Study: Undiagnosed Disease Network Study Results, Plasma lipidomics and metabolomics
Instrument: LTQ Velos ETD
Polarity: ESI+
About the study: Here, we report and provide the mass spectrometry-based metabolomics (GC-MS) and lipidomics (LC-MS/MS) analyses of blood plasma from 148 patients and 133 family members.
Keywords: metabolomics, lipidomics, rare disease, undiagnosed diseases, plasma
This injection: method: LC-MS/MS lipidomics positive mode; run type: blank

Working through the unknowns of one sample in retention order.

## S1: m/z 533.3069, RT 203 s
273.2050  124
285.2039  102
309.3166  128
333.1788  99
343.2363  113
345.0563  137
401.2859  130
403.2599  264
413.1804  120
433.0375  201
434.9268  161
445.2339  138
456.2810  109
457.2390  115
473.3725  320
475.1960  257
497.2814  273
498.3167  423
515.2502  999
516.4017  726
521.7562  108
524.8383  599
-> Ion formula probably C28H46NaO8+. A better scan would help confirm this. Some main peaks are unassigned, so the spectrum may be mixed.

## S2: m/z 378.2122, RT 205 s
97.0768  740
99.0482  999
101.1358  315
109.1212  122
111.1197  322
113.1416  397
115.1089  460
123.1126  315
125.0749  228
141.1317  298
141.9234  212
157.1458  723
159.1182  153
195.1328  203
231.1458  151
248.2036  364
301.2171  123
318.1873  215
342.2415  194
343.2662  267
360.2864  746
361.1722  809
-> Ion formula probably C17H32NO8+. This spectrum alone may not be enough to confirm it. Some main peaks are unassigned, so the spectrum may be mixed.

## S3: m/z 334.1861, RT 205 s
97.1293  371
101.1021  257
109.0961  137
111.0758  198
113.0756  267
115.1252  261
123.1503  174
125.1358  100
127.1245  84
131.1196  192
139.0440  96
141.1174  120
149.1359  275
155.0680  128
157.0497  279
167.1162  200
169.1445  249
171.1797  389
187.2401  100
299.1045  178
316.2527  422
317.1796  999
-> The ion is C15H28NO7+. A better scan would help confirm this. Some main peaks are unassigned, so the spectrum may be mixed.

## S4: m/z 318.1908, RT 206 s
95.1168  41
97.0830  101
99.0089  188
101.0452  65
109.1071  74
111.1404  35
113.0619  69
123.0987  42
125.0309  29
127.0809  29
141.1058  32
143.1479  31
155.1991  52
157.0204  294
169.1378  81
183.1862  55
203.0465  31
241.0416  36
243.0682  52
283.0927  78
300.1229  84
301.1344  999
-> The ion is C15H28NO6+. A better scan would help confirm this. Some main peaks are unassigned, so the spectrum may be mixed.

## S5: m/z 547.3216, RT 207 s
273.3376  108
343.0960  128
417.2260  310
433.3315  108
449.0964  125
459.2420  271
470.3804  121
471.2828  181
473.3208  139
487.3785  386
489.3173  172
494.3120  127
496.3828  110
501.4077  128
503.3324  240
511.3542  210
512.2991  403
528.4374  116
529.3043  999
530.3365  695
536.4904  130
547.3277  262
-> Mass differences fit CO2 to 503.3324, C2H2O3 to 473.3208.

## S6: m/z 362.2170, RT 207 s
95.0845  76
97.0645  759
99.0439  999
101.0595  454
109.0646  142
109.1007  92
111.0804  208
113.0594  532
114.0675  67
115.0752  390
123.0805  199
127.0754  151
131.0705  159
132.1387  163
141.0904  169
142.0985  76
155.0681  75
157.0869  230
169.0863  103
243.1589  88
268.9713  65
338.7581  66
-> Ion C17H32NO7+, likely [M+NH4]+ of C17H28O7; structure open.
Peak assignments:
243.1589 = C13H23O4+
169.0863 = C9H13O3+
157.0869 = C8H13O3+
141.0904 = C8H13O2+
131.0705 = C6H11O3+
127.0754 = C7H11O2+
123.0805 = C8H11O+
115.0752 = C6H11O2+
113.0594 = C6H9O2+
111.0804 = C7H11O+
109.1007 = C8H13+
109.0646 = C7H9O+
101.0595 = C5H9O2+
99.0439 = C5H7O2+
97.0645 = C6H9O+

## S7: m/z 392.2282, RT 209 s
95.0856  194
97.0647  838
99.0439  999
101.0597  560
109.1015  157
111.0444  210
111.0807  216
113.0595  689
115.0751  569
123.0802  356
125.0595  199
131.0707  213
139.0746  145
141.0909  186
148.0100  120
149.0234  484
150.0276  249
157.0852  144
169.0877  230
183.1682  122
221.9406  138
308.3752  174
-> Ion formula probably C18H34NO8+.
Peak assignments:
169.0877 = C12H11N+•
157.0852 = C8H13O3+
149.0234 = C8H5O3+
141.0909 = C8H13O2+
139.0746 = C8H11O2+
131.0707 = C6H11O3+
125.0595 = C7H9O2+
123.0802 = C8H11O+
115.0751 = C6H11O2+
113.0595 = C6H9O2+
111.0807 = C7H11O+
111.0444 = C6H7O2+
109.1015 = C8H13+
101.0597 = C5H9O2+
99.0439 = C5H7O2+
97.0647 = C6H9O+
95.0856 = C7H11+

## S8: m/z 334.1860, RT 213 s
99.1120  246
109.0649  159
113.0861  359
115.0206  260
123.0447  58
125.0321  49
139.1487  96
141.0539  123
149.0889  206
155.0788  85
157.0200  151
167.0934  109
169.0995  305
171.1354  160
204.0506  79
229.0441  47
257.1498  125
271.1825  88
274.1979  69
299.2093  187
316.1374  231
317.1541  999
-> The ion is C15H28NO7+. A better scan would help confirm this. Some main peaks are unassigned, so the spectrum may be mixed.

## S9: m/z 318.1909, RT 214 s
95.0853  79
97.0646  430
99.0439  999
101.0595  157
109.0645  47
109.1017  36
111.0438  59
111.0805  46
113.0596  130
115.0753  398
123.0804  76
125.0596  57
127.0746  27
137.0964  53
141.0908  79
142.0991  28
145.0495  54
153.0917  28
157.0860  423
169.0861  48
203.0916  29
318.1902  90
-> Ion C15H28NO6+, likely [M+NH4]+ of C15H24O6; structure open.
Possible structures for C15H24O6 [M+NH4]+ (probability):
CC=COC1C(C2COC(C)(C)O2)OC2OC(C)(C)OC21 11%
other 89%
Peak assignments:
318.1902 = C15H28NO6+ (precursor)
169.0861 = C9H13O3+
157.0860 = C8H13O3+
145.0495 = C6H9O4+
141.0908 = C8H13O2+
137.0964 = C9H13O+
125.0596 = C7H9O2+
123.0804 = C8H11O+
115.0753 = C6H11O2+
113.0596 = C6H9O2+
111.0805 = C7H11O+
111.0438 = C6H7O2+
109.0645 = C7H9O+
101.0595 = C5H9O2+
99.0439 = C5H7O2+
97.0646 = C6H9O+
95.0853 = C7H11+

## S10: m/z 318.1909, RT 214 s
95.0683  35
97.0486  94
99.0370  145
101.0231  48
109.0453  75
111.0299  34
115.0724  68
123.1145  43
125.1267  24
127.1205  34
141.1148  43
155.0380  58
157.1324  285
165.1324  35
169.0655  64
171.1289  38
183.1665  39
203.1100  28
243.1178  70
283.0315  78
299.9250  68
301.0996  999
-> The ion is C15H28NO6+. A better scan would help confirm this. Some main peaks are unassigned, so the spectrum may be mixed.

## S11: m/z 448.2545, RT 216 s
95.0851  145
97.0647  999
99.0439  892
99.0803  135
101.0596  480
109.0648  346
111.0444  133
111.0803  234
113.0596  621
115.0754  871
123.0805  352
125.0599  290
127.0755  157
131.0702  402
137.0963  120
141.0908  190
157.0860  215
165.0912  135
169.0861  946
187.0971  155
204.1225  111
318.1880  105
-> Ion formula probably C21H38NO9+.
Peak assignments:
204.1225 = C9H18NO4+
187.0971 = C9H15O4+
169.0861 = C9H13O3+
165.0912 = C10H13O2+
157.0860 = C8H13O3+
141.0908 = C8H13O2+
137.0963 = C9H13O+
131.0702 = C6H11O3+
127.0755 = C7H11O2+
125.0599 = C7H9O2+
123.0805 = C8H11O+
115.0754 = C6H11O2+
113.0596 = C6H9O2+
111.0803 = C7H11O+
111.0444 = C6H7O2+
109.0648 = C7H9O+
101.0596 = C5H9O2+
99.0803 = C6H11O+
99.0439 = C5H7O2+
97.0647 = C6H9O+
95.0851 = C7H11+

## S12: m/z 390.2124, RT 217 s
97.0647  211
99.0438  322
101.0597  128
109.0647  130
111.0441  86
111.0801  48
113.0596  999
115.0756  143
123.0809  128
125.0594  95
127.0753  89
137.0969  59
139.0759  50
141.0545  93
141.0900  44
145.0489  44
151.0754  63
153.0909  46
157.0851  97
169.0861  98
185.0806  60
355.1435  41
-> Candidate ion formulas, none certain: C18H32NO8+ 0.86. If right, neutral C18H28O8, [M+NH4]+. Under C18H32NO8+: fragment formulas: 185.0806 C9H13O4+, 169.0861 C9H13O3+, 157.0851 C8H13O3+, 153.0909 C9H13O2+, 151.0754 C9H11O2+, 145.0489 C6H9O4+, 141.0545 C7H9O3+, 139.0759 C8H11O2+, 137.0969 C9H13O+, 127.0753 C7H11O2+, 125.0594 C7H9O2+, 123.0809 C8H11O+, 115.0756 C6H11O2+, 113.0596 C6H9O2+, 111.0801 C7H11O+, 111.0441 C6H7O2+, 109.0647 C7H9O+, 101.0597 C5H9O2+, 99.0438 C5H7O2+, 97.0647 C6H9O+.

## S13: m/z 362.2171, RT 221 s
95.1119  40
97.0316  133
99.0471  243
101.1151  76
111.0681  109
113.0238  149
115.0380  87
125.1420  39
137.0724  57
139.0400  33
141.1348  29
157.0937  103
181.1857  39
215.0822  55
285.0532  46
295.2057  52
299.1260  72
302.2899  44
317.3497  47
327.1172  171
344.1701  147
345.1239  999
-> The ion is C17H32NO7+. A better scan would help confirm this. Some main peaks are unassigned, so the spectrum may be mixed.

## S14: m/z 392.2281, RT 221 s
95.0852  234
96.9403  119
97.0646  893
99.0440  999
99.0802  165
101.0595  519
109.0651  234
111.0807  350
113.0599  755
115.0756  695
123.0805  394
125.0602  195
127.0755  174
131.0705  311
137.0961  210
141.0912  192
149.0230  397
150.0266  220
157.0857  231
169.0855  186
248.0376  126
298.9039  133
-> Ion formula probably C18H34NO8+.
Peak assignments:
169.0855 = C9H13O3+
157.0857 = C8H13O3+
149.0230 = C8H5O3+
141.0912 = C8H13O2+
137.0961 = C9H13O+
131.0705 = C6H11O3+
127.0755 = C7H11O2+
125.0602 = C7H9O2+
123.0805 = C8H11O+
115.0756 = C6H11O2+
113.0599 = C6H9O2+
111.0807 = C7H11O+
109.0651 = C7H9O+
101.0595 = C5H9O2+
99.0802 = C6H11O+
99.0440 = C5H7O2+
97.0646 = C6H9O+
95.0852 = C7H11+

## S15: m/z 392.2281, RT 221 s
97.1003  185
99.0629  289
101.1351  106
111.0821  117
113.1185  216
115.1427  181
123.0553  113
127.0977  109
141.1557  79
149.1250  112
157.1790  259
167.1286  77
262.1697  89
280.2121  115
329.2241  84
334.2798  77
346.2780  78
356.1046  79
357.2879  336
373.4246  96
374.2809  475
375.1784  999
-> Fragments with one fitting formula: 127.0977 C5H11N4+, 123.0553 C6H7N2O+.

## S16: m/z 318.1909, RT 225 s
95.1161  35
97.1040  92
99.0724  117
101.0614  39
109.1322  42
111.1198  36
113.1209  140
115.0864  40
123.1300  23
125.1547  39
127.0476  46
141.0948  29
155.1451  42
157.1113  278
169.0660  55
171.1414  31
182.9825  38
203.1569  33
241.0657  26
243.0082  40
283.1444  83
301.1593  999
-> Ion formula probably C15H28NO6+. A better scan would help confirm this. Some main peaks are unassigned, so the spectrum may be mixed.

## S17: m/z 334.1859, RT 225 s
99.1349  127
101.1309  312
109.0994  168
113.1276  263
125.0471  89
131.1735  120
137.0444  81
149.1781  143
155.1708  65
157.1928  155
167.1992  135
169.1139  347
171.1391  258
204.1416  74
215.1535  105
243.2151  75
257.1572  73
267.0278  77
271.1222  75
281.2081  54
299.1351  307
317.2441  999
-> The ion is C15H28NO7+. A better scan would help confirm this. Some main peaks are unassigned, so the spectrum may be mixed.

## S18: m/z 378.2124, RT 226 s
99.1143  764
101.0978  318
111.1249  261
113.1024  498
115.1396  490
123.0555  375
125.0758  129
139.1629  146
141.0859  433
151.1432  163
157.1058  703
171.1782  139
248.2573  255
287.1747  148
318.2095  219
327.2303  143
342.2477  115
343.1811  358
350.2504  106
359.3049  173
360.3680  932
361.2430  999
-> Fragments with one fitting formula: 123.0555 C6H7N2O+.

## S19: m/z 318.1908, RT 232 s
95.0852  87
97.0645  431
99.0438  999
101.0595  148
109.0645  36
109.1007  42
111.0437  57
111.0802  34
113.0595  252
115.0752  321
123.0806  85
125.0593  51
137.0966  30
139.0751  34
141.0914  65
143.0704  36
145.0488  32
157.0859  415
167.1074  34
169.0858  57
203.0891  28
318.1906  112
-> Ion C15H28NO6+, likely [M+NH4]+ of C15H24O6; structure open.
Possible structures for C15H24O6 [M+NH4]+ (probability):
CC=COC1C(C2COC(C)(C)O2)OC2OC(C)(C)OC21 11%
other 89%
Peak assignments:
318.1906 = C15H28NO6+ (precursor)
169.0858 = C9H13O3+
157.0859 = C8H13O3+
141.0914 = C8H13O2+
125.0593 = C7H9O2+
123.0806 = C8H11O+
115.0752 = C6H11O2+
113.0595 = C6H9O2+
111.0437 = C6H7O2+
109.1007 = C8H13+
101.0595 = C5H9O2+
99.0438 = C5H7O2+
97.0645 = C6H9O+
95.0852 = C7H11+

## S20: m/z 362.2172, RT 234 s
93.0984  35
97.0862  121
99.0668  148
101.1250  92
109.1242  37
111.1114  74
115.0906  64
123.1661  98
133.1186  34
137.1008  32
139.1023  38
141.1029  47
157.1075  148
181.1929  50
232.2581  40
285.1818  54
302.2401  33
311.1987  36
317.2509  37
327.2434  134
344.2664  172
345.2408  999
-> The ion is C17H32NO7+. A better scan would help confirm this. Some main peaks are unassigned, so the spectrum may be mixed.

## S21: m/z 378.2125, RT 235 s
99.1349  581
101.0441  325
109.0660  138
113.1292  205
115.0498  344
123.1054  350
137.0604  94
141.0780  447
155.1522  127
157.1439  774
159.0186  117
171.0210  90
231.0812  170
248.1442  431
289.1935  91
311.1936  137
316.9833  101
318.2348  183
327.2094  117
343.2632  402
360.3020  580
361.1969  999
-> Ion formula probably C17H32NO8+. A better scan would help confirm this. Some main peaks are unassigned, so the spectrum may be mixed.

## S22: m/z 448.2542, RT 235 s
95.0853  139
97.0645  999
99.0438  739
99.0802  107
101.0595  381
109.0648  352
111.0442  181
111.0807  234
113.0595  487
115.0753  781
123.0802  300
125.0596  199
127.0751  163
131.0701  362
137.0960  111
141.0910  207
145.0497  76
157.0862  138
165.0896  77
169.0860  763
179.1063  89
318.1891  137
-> Ion formula probably C21H38NO9+.
Peak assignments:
179.1063 = C11H15O2+
169.0860 = C9H13O3+
157.0862 = C8H13O3+
145.0497 = C6H9O4+
141.0910 = C8H13O2+
137.0960 = C9H13O+
131.0701 = C6H11O3+
127.0751 = C7H11O2+
125.0596 = C7H9O2+
123.0802 = C8H11O+
115.0753 = C6H11O2+
113.0595 = C6H9O2+
111.0807 = C7H11O+
111.0442 = C6H7O2+
109.0648 = C7H9O+
101.0595 = C5H9O2+
99.0802 = C6H11O+
99.0438 = C5H7O2+
97.0645 = C6H9O+
95.0853 = C7H11+
